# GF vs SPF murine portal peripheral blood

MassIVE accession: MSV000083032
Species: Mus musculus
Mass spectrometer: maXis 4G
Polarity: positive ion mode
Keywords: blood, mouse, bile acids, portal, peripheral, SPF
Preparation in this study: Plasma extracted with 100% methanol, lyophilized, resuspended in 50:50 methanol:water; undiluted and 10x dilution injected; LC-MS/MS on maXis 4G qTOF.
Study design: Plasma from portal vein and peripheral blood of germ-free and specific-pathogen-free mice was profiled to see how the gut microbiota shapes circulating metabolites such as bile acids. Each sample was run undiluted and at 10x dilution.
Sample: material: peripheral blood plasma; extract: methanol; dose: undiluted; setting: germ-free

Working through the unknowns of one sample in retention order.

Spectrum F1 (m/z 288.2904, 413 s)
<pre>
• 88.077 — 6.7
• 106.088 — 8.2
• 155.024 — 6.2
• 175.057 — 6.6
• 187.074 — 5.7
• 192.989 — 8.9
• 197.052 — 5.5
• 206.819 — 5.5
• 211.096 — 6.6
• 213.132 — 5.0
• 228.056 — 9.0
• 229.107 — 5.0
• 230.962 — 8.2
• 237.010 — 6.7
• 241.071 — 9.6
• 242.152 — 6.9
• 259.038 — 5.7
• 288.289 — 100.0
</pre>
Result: Best ion formula, uncertain: C17H38NO2+.

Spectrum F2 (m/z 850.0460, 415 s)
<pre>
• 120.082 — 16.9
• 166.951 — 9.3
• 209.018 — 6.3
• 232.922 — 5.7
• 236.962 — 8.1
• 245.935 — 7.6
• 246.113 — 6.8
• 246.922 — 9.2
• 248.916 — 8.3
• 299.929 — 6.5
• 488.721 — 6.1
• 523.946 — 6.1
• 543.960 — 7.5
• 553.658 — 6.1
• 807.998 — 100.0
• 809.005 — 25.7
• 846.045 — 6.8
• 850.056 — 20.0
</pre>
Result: Losses from the precursor: C3H6 to 807.998. Low-mass fragments fit 120.082 C8H10N+. Possible markers: 120.082 (phenylalanine immonium). No confident formula. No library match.

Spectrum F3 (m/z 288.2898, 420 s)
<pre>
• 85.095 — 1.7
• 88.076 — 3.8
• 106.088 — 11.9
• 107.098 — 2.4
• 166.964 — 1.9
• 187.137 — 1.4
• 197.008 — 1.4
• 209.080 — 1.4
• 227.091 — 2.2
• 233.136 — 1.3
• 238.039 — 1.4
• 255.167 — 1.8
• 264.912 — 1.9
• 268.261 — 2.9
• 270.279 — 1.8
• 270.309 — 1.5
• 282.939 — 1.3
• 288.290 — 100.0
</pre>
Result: Ion formula C17H38NO2+; adduct and structure open.

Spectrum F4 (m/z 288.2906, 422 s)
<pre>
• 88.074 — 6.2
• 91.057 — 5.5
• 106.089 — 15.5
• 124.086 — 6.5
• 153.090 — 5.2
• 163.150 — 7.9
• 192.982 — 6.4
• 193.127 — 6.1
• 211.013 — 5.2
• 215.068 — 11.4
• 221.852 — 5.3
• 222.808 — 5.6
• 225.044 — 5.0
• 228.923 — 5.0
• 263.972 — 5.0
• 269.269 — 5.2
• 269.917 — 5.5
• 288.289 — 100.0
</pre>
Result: Best ion formula, uncertain: C17H38NO2+.

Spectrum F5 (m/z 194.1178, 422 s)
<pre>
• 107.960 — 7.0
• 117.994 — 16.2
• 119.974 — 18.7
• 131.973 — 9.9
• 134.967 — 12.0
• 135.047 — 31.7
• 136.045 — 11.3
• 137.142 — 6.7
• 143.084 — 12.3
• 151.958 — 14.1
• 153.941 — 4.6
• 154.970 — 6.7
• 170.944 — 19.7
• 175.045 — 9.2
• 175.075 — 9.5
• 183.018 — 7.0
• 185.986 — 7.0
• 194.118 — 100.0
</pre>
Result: Best ion formula, uncertain: C11H16NO2+. This scan alone may not settle the call. Some main peaks are unassigned, so the spectrum may be mixed.

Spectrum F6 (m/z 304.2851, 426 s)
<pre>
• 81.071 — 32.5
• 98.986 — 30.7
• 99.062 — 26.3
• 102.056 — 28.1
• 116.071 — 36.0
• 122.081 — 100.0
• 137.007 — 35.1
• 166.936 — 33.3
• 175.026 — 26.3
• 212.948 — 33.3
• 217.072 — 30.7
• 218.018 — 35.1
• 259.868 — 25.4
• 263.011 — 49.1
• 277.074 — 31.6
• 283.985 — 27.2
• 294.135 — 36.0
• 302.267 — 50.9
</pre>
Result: Low-mass fragments fit 122.081 C4H12NO3+, 102.056 C4H8NO2+, 81.071 C6H9+. No confident formula. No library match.

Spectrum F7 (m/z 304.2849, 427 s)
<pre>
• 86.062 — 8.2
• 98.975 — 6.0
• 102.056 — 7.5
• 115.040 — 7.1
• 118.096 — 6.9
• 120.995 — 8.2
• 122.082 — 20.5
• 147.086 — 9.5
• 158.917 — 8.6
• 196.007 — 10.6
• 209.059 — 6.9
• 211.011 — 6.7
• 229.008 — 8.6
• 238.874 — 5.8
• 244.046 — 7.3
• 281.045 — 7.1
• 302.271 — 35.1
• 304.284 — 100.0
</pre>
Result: Best ion formula, uncertain: C17H38NO3+.

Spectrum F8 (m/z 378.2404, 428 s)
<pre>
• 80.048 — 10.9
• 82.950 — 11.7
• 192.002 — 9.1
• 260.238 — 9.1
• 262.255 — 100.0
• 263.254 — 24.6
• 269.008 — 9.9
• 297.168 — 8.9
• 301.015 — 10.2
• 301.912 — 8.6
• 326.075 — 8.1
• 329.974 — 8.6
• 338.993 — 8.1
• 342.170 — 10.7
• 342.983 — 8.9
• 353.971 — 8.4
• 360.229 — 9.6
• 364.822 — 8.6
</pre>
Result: Best ion formula, uncertain: C18H37NO5P+. Some main peaks are unassigned, so the spectrum may be mixed.

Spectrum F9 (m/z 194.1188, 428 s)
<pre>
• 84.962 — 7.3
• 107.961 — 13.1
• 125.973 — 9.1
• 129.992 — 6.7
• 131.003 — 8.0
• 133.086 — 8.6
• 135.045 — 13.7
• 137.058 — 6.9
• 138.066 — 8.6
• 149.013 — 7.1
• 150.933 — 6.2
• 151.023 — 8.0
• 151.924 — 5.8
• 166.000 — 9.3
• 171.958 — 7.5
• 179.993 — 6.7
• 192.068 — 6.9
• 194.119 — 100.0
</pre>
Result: Best ion formula, uncertain: C11H16NO2+. This scan alone may not settle the call.

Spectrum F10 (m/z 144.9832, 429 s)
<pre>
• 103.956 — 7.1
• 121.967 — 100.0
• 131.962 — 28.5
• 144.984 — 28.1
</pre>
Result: Likely inorganic or metal-containing ion.

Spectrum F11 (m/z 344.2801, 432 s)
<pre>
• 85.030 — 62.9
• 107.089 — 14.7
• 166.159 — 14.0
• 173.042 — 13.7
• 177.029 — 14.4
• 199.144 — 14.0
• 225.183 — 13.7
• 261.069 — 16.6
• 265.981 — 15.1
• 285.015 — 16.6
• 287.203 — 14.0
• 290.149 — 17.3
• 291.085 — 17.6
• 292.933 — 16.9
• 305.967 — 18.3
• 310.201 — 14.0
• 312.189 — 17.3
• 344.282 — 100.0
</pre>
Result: Best ion formula, uncertain: C19H38NO4+. Some main peaks are unassigned, so the spectrum may be mixed.

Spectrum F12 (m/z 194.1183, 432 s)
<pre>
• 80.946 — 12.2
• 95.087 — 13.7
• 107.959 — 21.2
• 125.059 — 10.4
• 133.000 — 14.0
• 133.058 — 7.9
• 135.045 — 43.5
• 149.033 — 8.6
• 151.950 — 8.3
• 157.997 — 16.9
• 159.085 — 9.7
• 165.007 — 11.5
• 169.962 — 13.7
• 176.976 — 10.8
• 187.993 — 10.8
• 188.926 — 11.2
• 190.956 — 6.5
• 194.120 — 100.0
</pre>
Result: Best ion formula, uncertain: C11H16NO2+.

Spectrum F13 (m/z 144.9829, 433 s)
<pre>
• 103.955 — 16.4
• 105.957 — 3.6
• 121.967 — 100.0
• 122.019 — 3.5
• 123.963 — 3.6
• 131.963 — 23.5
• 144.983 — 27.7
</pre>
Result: Likely inorganic or metal-containing ion. This scan alone may not settle the call.

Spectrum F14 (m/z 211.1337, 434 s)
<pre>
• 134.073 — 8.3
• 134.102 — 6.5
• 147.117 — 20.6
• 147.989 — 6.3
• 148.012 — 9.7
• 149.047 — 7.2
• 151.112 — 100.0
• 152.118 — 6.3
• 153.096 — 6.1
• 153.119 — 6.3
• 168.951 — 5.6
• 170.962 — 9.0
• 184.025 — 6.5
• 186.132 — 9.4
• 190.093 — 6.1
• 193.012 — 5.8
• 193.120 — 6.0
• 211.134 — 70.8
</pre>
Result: Ion C12H19O3+, likely [M+H]+ of C12H18O3; structure open.
Annotated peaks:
  211.134: precursor
  151.112: C10H15O+ loss of C2H4O2
  147.117: C11H15+ loss of CH2O2 + H2O

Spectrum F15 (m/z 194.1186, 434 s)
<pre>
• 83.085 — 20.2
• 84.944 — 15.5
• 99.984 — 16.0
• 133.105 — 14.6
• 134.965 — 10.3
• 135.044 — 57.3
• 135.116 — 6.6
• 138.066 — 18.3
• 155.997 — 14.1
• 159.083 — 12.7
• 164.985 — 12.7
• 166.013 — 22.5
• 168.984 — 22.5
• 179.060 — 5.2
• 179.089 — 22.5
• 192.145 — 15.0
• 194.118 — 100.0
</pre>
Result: Best ion formula, uncertain: C11H16NO2+. This scan alone may not settle the call.

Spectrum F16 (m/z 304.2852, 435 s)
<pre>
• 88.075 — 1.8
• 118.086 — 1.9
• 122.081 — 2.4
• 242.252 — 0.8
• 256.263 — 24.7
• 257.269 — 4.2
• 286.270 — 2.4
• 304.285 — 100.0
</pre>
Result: Best ion formula, uncertain: C17H38NO3+. This scan alone may not settle the call.
Annotated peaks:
  304.285: precursor
  256.263: C16H34NO+ loss of CH4O2
  122.081: C4H12NO3+ loss of C13H26
  118.086: C5H12NO2+ loss of C12H26O
  88.075: C4H10NO+

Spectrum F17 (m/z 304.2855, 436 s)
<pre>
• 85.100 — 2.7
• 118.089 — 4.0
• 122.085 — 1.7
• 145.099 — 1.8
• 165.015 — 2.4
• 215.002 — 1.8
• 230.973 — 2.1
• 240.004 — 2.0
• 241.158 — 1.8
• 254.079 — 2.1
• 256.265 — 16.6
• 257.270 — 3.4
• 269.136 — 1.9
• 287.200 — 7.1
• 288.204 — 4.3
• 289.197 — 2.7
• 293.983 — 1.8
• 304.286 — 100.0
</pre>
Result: Best ion formula, uncertain: C17H38NO3+.

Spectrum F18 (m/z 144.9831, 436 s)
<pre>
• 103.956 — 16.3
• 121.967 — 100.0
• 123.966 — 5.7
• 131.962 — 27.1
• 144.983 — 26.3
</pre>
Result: Likely inorganic or metal-containing ion. This scan alone may not settle the call.

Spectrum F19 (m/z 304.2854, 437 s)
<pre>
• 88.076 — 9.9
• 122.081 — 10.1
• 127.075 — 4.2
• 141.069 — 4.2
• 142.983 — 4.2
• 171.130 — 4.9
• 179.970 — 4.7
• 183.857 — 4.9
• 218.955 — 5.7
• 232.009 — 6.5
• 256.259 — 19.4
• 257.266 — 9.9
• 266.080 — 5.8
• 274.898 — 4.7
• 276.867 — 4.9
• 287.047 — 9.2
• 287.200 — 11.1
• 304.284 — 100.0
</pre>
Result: Best ion formula, uncertain: C17H38NO3+. This scan alone may not settle the call.

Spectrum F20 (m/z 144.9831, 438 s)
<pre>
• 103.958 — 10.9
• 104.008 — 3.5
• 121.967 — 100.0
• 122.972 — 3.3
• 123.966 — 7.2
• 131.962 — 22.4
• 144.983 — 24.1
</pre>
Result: Likely inorganic or metal-containing ion. This scan alone may not settle the call.

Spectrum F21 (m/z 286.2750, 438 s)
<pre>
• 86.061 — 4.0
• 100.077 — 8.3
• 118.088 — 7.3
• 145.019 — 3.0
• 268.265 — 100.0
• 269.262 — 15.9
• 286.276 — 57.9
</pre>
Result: Ion formula C17H36NO2+; adduct and structure open. This scan alone may not settle the call.
Chance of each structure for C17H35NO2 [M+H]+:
  3-dehydro-15-methylhexadecasphinganine, CC(C)CCCCCCCCCCCC(=O)C(N)CO, p=0.05
  not listed, p=0.95
Annotated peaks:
  286.276: precursor
  268.265: C17H34NO+ loss of H2O
  118.088: C5H12NO2+ loss of C12H24
  100.077: C5H10NO+ loss of C12H26O
  86.061: C4H8NO+

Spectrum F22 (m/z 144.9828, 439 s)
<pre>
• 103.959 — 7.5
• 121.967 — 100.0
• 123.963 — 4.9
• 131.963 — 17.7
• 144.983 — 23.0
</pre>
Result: Likely inorganic or metal-containing ion. This scan alone may not settle the call.

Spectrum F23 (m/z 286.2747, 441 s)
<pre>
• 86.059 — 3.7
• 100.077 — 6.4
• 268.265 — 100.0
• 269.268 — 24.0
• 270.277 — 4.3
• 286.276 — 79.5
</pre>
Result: Ion formula C17H36NO2+; adduct and structure open. This scan alone may not settle the call.
Chance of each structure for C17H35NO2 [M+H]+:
  3-dehydro-15-methylhexadecasphinganine, CC(C)CCCCCCCCCCCC(=O)C(N)CO, p=0.05
  not listed, p=0.95
Annotated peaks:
  286.276: precursor
  268.265: C17H34NO+ loss of H2O
  100.077: C5H10NO+ loss of C12H26O

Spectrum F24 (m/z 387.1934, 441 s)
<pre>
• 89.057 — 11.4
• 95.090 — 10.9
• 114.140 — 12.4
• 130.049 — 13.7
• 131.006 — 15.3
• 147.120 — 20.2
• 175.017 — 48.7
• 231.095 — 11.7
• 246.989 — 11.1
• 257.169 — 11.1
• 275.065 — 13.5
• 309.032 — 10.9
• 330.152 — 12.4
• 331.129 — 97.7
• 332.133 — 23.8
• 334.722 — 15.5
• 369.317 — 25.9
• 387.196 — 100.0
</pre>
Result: Tentatively C#CCCCCC(=O)NC(=O)CC(NC(=O)CCc1ccc(C)cc1)C(=O)O or a related isomer (C21H26N2O5, [M+H]+).

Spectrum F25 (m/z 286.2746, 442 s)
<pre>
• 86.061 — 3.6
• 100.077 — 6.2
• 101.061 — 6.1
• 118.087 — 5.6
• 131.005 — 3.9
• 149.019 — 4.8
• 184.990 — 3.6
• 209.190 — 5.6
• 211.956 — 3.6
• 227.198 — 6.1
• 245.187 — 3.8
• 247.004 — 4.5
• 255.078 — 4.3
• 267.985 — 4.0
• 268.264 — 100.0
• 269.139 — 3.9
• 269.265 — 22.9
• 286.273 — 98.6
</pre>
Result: Ion C17H36NO2+, likely [M+H]+ of C17H35NO2; structure open.
Annotated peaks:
  286.273: precursor
  268.264: C17H34NO+ loss of H2O
  209.190: C14H25O+ loss of C3H11NO
  118.087: C5H12NO2+ loss of C12H24
  101.061: C5H9O2+ loss of C12H27N
  100.077: C5H10NO+ loss of C12H26O
